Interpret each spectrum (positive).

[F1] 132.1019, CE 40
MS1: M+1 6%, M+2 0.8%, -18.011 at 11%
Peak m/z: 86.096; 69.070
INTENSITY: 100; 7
label: C5H12N+ (loss of CH2O2); C5H9+ (loss of CH5NO2)
What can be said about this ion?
[M+H]+ of C6H13NO2; a weak lead is Isoleucine, CCC(C)C(N)C(=O)O or something close to it. Likely class: Carboxylic acids and derivatives. RT 750 s.
Possible structures for C6H13NO2 [M+H]+ (probability): Isoleucine, CCC(C)C(N)C(=O)O (53%) | Leucine, CC(C)CC(N)C(=O)O (9%) | Norleucine, CCCCC(N)C(=O)O (3%) | not listed (35%)

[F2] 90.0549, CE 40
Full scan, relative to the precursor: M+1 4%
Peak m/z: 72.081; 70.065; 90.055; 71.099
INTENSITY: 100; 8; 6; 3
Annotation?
Composition C3H8NO2+; not identified further. Some main peaks are unassigned, so the spectrum may be mixed. RT 750 s.

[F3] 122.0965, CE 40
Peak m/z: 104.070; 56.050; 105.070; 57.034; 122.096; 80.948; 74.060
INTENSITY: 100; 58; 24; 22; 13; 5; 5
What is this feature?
Composition C8H12N+; not identified further. The spectrum may be mixed. RT 750 s.

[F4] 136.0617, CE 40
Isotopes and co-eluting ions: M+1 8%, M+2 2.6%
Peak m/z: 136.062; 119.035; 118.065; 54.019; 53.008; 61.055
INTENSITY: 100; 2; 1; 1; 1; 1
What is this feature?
Composition C5H6N5+; not identified further. RT 754 s.

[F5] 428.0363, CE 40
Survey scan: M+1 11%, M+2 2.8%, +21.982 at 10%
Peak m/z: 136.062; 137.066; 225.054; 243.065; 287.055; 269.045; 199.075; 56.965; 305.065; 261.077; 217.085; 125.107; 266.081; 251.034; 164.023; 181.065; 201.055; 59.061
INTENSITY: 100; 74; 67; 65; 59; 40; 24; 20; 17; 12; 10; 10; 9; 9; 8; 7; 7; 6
label: C5H6N5+; -; -; -; -; C7H15N2O5P2+; -; -; C9H14N4O6P+; -; -; C7H13N2+; -; C7H13N2O4P2+; -; -; -; C2H7N2+
What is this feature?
[M+H]+ of C10H15N5O10P2; a weak lead is Adenosine 3',5'-diphosphate, Nc1ncnc2c1ncn2C1OC(COP(=O)(O)O)C(OP(=O)(O)O)C1O or something close to it. Likely class: Purine nucleotides. RT 758 s.
Possible structures for C10H15N5O10P2 [M+H]+ (probability): Adenosine 5'-diphosphate, Nc1ncnc2c1ncn2C1OC(COP(=O)(O)OP(=O)(O)O)C(O)C1O (21%) | Adenosine 3',5'-diphosphate, Nc1ncnc2c1ncn2C1OC(COP(=O)(O)O)C(OP(=O)(O)O)C1O (9%) | adenosine-2'-5'-diphosphate, Nc1ncnc2c1ncn2C1OC(COP(=O)(O)O)C(O)C1OP(=O)(O)O (4%) | not listed (66%)

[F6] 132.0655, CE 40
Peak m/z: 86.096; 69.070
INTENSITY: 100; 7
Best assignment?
Best ion formula, uncertain: C5H10NO3+. This spectrum alone may not be enough to confirm it. Some main peaks are unassigned, so the spectrum may be mixed. The spectrum may be mixed. RT 758 s.

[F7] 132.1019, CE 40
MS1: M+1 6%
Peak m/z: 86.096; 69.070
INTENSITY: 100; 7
label: C5H12N+ (loss of CH2O2); C5H9+ (loss of CH5NO2)
What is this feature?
[M+H]+ of C6H13NO2; a weak lead is Isoleucine, CCC(C)C(N)C(=O)O or something close to it. Likely class: Carboxylic acids and derivatives. RT 762 s.
Possible structures for C6H13NO2 [M+H]+ (probability): Isoleucine, CCC(C)C(N)C(=O)O (53%) | Leucine, CC(C)CC(N)C(=O)O (9%) | Norleucine, CCCCC(N)C(=O)O (3%) | not listed (35%)

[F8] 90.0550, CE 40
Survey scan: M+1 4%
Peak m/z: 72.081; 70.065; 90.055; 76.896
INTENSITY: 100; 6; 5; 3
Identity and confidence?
Composition C3H8NO2+; not identified further. Some main peaks are unassigned, so the spectrum may be mixed. RT 762 s.

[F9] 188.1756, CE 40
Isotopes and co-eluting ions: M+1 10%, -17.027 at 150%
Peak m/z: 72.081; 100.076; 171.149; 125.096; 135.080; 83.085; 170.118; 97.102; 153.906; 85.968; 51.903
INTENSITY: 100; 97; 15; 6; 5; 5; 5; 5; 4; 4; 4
label: C4H10N+; C5H10NO+ (loss of C4H12N2); C9H19N2O+ (loss of NH3); -; -; C6H11+; -; C7H13+ (loss of C2H9N3O); -; -; -
What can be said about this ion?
[M+H]+ of C9H21N3O; probably N1-Acetylspermidine, CC(=O)NCCCNCCCCN or a near isomer. Likely class: Carboximidic acids and derivatives. RT 764 s.
Possible structures for C9H21N3O [M+H]+ (probability): N1-Acetylspermidine, CC(=O)NCCCNCCCCN (35%) | not listed (65%)

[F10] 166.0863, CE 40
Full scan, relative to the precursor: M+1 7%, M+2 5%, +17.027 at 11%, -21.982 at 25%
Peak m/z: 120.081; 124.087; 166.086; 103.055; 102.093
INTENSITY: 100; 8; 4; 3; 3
label: C8H10N+ (loss of CH2O2); -; C9H12NO2+ (precursor); -; -
Identity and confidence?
Ion C9H12NO2+, likely [M+H]+ of C9H11NO2; structure open. RT 768 s.
Possible structures for C9H11NO2 [M+H]+ (probability): Phenylalanine, NC(Cc1ccccc1)C(=O)O (36%) | not listed (64%)

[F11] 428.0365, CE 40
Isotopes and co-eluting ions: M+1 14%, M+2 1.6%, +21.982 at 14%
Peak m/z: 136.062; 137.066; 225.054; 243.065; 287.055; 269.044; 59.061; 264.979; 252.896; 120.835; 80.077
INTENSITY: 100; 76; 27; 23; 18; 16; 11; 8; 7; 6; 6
label: C5H6N5+; -; -; -; C9H12N4O5P+; -; C2H7N2+; -; -; -; -
Best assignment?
[M+H]+ of C10H15N5O10P2; a weak lead is Adenosine 3',5'-diphosphate, Nc1ncnc2c1ncn2C1OC(COP(=O)(O)O)C(OP(=O)(O)O)C1O or something close to it. Likely class: Purine nucleotides. RT 770 s.
Possible structures for C10H15N5O10P2 [M+H]+ (probability): Adenosine 5'-diphosphate, Nc1ncnc2c1ncn2C1OC(COP(=O)(O)OP(=O)(O)O)C(O)C1O (21%) | Adenosine 3',5'-diphosphate, Nc1ncnc2c1ncn2C1OC(COP(=O)(O)O)C(OP(=O)(O)O)C1O (9%) | adenosine-2'-5'-diphosphate, Nc1ncnc2c1ncn2C1OC(COP(=O)(O)O)C(O)C1OP(=O)(O)O (4%) | not listed (66%)

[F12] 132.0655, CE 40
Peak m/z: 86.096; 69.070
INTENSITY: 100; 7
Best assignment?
Best ion formula, uncertain: C5H10NO3+. This spectrum alone may not be enough to confirm it. Some main peaks are unassigned, so the spectrum may be mixed. The spectrum may be mixed. RT 770 s.

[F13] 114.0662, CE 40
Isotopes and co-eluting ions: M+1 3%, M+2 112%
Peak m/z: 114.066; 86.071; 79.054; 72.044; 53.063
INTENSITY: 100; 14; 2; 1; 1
label: C4H8N3O+ (precursor); C3H8N3+ (loss of CO); -; C3H6NO+ (loss of CH2N2); -
Which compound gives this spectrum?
Ion C4H8N3O+, likely [M+H]+ of C4H7N3O; structure open. RT 772 s.
Possible structures for C4H7N3O [M+H]+ (probability): Creatinine, Cn1cc(O)nc1N (14%) | not listed (86%)

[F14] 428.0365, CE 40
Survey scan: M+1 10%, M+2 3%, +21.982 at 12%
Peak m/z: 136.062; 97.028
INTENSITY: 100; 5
label: C5H6N5+; C5H5O2+
Which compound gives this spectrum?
[M+H]+ of C10H15N5O10P2; probably Adenosine 5'-diphosphate, Nc1ncnc2c1ncn2C1OC(COP(=O)(O)OP(=O)(O)O)C(O)C1O or a near isomer. Likely class: Purine nucleotides. RT 772 s.
Possible structures for C10H15N5O10P2 [M+H]+ (probability): Adenosine 5'-diphosphate, Nc1ncnc2c1ncn2C1OC(COP(=O)(O)OP(=O)(O)O)C(O)C1O (46%) | Adenosine 3',5'-diphosphate, Nc1ncnc2c1ncn2C1OC(COP(=O)(O)O)C(OP(=O)(O)O)C1O (6%) | not listed (48%)

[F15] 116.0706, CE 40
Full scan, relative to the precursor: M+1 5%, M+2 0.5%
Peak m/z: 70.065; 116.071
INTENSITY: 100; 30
label: C4H8N+ (loss of CH2O2); C5H10NO2+ (precursor)
What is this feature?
[M+H]+ of C5H9NO2; probably Proline, O=C(O)C1CCCN1 or a near isomer. Likely class: Carboxylic acids and derivatives. RT 776 s.
Possible structures for C5H9NO2 [M+H]+ (probability): Proline, O=C(O)C1CCCN1 (49%) | not listed (51%)

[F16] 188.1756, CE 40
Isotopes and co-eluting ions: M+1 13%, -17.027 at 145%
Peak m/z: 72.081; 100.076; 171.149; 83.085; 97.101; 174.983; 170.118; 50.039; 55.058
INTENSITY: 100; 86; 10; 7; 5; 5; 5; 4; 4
label: C4H10N+; C5H10NO+ (loss of C4H12N2); C9H19N2O+ (loss of NH3); C6H11+; C7H13+ (loss of C2H9N3O); -; -; -; -
What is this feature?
[M+H]+ of C9H21N3O; a weak lead is N8-Acetylspermidine, CC(=O)NCCCCNCCCN or something close to it. Likely class: Carboximidic acids and derivatives. RT 776 s.
Possible structures for C9H21N3O [M+H]+ (probability): N1-Acetylspermidine, CC(=O)NCCCNCCCCN (30%) | N8-Acetylspermidine, CC(=O)NCCCCNCCCN (6%) | not listed (64%)

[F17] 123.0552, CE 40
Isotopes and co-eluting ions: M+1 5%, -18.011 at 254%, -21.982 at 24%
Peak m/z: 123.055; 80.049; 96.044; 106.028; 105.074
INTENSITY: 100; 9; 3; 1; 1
label: C6H7N2O+ (precursor); C5H6N+ (loss of HNCO); C5H6NO+ (loss of HCN); C6H4NO+ (loss of NH3); -
Annotation?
[M+H]+ of C6H6N2O, probably Nicotinamide, NC(=O)c1cccnc1. Likely class: Pyridines and derivatives. RT 778 s.
Possible structures for C6H6N2O [M+H]+ (probability): Nicotinamide, NC(=O)c1cccnc1 (87%) | not listed (13%)

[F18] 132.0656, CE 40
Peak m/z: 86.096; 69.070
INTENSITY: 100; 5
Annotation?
Best ion formula, uncertain: C5H10NO3+. This spectrum alone may not be enough to confirm it. Some main peaks are unassigned, so the spectrum may be mixed. The spectrum may be mixed. RT 782 s.

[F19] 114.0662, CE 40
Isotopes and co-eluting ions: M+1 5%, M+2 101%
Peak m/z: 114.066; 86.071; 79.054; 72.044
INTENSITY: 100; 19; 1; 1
label: C4H8N3O+ (precursor); C3H8N3+ (loss of CO); -; C3H6NO+ (loss of CH2N2)
Which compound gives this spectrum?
Ion C4H8N3O+, likely [M+H]+ of C4H7N3O; structure open. RT 784 s.
Possible structures for C4H7N3O [M+H]+ (probability): Creatinine, CN1CC(=O)NC1=N (15%) | not listed (85%)

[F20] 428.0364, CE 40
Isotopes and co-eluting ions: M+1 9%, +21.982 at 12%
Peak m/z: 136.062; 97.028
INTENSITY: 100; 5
label: C5H6N5+; C5H5O2+
Which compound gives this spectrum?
[M+H]+ of C10H15N5O10P2; best candidate, uncertain: Adenosine 5'-diphosphate, Nc1ncnc2c1ncn2C1OC(COP(=O)(O)OP(=O)(O)O)C(O)C1O. Likely class: Purine nucleotides. RT 784 s.
Possible structures for C10H15N5O10P2 [M+H]+ (probability): Adenosine 5'-diphosphate, Nc1ncnc2c1ncn2C1OC(COP(=O)(O)OP(=O)(O)O)C(O)C1O (64%) | Adenosine 3',5'-diphosphate, Nc1ncnc2c1ncn2C1OC(COP(=O)(O)O)C(OP(=O)(O)O)C1O (5%) | not listed (31%)

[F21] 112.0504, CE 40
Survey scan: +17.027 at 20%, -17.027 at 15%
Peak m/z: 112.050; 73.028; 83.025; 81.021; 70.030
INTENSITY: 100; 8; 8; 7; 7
label: C4H6N3O+ (precursor); -; C3H3N2O+ (loss of CH3N); -; C3H4NO+ (loss of CH2N2)
Best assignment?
Best ion formula, uncertain: C4H6N3O+. RT 784 s.
Possible structures for C4H5N3O [M+H]+ (probability): Imexon, NC1=NC(=O)N2CC12 (11%) | not listed (89%)

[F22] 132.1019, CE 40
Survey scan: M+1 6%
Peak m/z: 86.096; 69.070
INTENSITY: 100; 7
label: C5H12N+ (loss of CH2O2); C5H9+ (loss of CH5NO2)
What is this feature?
[M+H]+ of C6H13NO2; a weak lead is Isoleucine, CCC(C)C(N)C(=O)O or something close to it. Likely class: Carboxylic acids and derivatives. RT 786 s.
Possible structures for C6H13NO2 [M+H]+ (probability): Isoleucine, CCC(C)C(N)C(=O)O (53%) | Leucine, CC(C)CC(N)C(=O)O (9%) | Norleucine, CCCCC(N)C(=O)O (3%) | not listed (35%)

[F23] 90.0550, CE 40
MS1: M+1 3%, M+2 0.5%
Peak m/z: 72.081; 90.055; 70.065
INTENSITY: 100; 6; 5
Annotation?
Composition C3H8NO2+; not identified further. Some main peaks are unassigned, so the spectrum may be mixed. RT 786 s.

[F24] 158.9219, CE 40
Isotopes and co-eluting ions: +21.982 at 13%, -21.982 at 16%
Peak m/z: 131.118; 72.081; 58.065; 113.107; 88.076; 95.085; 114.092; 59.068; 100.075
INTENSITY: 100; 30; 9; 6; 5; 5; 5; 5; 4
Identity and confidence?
No formula scored well. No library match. RT 788 s.

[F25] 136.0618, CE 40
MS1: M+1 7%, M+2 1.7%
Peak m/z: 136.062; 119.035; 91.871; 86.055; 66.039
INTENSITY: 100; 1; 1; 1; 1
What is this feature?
Composition C5H6N5+; not identified further. Possibly formed in the source. RT 790 s.

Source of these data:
Species: Homo sapiens
Mass spectrometer: Thermo Q Exactive Plus Orbitrap
This injection: material: peripheral blood myeloid cells; clinical group: glioblastoma; chromatography: HILIC; Water''s Xbridge amide (100 x 3mm, 3.5 um); treatment: PBMC
Study: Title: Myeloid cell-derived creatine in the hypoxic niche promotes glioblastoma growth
